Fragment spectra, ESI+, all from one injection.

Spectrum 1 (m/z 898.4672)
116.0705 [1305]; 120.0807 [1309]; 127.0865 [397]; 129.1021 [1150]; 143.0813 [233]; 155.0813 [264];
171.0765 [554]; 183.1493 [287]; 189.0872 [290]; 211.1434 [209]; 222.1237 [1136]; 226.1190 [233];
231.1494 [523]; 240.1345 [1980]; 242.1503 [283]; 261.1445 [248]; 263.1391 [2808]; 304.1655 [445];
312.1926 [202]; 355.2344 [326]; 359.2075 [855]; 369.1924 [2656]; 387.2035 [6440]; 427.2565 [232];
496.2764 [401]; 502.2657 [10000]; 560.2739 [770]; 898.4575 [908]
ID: Ion formula probably C41H65N9NaO12+. Another ion of the same compound would help confirm this. Confidence 0.52. RT 3.6 min.
Assigned peaks: m/z 898.4575 precursor; m/z 304.1655 C16H22N3O3+; m/z 263.1391 C14H19N2O3+; m/z 240.1345 C11H18N3O3+; m/z 231.1494 C14H19N2O+; m/z 222.1237 C11H16N3O2+; m/z 171.0765 C7H11N2O3+; m/z 129.1021 C6H13N2O+; m/z 120.0807 C8H10N+; m/z 116.0705 C5H10NO2+

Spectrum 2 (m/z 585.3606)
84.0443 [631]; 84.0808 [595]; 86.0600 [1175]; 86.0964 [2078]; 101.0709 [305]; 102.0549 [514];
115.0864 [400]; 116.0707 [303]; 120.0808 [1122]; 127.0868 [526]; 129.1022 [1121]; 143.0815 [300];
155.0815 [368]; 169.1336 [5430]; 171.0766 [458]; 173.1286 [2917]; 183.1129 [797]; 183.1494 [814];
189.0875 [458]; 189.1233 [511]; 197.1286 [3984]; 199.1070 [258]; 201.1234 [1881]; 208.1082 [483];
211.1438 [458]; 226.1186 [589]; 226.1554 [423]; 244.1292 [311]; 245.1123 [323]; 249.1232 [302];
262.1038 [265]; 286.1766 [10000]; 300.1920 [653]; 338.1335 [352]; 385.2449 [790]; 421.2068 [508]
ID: Ion formula probably C27H49N6O8+. Confidence 0.60. RT 3.6 min.
Assigned peaks: m/z 385.2449 C18H33N4O5+; m/z 300.1920 C14H26N3O4+; m/z 286.1766 C13H24N3O4+; m/z 226.1554 C11H20N3O2+; m/z 226.1186 C10H16N3O3+; m/z 211.1438 C11H19N2O2+; m/z 208.1082 C10H14N3O2+; m/z 201.1234 C9H17N2O3+; m/z 197.1286 C10H17N2O2+; m/z 189.1233 C8H17N2O3+; m/z 183.1494 C10H19N2O+; m/z 183.1129 C9H15N2O2+; m/z 173.1286 C8H17N2O2+; m/z 171.0766 C7H11N2O3+; m/z 169.1336 C9H17N2O+; m/z 129.1022 C6H13N2O+; m/z 127.0868 C6H11N2O+; m/z 120.0808 C8H10N+; m/z 102.0549 C4H8NO2+; m/z 86.0964 C5H12N+; m/z 86.0600 C4H8NO+; m/z 84.0808 C5H10N+; m/z 84.0443 C4H6NO+

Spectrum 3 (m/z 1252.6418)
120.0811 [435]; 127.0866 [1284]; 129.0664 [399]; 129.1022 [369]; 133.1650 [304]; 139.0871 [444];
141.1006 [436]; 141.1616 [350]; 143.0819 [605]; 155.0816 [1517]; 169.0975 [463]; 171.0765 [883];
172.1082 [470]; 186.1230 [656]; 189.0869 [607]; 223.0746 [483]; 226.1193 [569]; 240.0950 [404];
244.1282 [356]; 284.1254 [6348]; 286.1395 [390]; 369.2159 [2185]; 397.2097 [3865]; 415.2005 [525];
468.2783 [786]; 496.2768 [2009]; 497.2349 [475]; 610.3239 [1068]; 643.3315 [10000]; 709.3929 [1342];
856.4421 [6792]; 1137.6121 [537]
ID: By mass alone: 171.0765 C7H11N2O3+, 155.0816 C7H11N2O2+, 127.0866 C6H11N2O+. RT 3.6 min.

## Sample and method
Organism: Burkholderia
Acquired on: Orbitrap ID-X
Medium: M20
Extract: XAD resin
Method: Orbitrap ID-X LC-MS/MS
Dataset: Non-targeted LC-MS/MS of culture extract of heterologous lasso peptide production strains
